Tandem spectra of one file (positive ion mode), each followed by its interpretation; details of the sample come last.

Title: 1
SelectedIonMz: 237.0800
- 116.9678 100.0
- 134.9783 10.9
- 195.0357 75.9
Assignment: Probably not a sample metabolite as such: calcium adduct ion, CaC8H21O3S+. Retention 52.1 min.

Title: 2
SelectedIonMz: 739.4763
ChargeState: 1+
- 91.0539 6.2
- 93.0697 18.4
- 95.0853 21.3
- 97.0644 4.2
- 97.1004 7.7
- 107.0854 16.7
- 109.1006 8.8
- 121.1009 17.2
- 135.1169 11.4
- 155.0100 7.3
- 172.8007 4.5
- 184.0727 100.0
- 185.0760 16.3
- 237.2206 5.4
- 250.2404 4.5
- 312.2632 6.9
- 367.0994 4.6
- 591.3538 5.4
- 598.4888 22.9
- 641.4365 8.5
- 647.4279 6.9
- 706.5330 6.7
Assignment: By mass alone: 135.1169 C10H15+, 121.1009 C9H13+, 109.1006 C8H13+, 107.0854 C8H11+, 97.1004 C7H13+, 95.0853 C7H11+, 93.0697 C7H9+, 91.0539 C7H7+. Retention 52.2 min.

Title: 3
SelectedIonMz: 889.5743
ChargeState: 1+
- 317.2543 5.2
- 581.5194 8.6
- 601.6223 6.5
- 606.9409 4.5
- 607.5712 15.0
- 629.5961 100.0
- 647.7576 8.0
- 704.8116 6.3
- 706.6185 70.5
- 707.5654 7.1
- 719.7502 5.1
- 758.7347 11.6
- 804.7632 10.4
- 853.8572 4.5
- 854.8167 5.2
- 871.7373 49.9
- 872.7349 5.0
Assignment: Tentatively the lipid PI 36:0 (C45H87O13P, [M+Na]+). Retention 52.2 min.

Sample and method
Organism: Homo sapiens
Instrument: LTQ Orbitrap Velos
Sample metadata: extract: MPLEx chloroform/methanol, organic phase; method: lipidomics, positive mode, LTQ Orbitrap Velos, HSS T3 column; material: primary human airway epithelial cells; treatment: mock infection; time: 48 h
Project: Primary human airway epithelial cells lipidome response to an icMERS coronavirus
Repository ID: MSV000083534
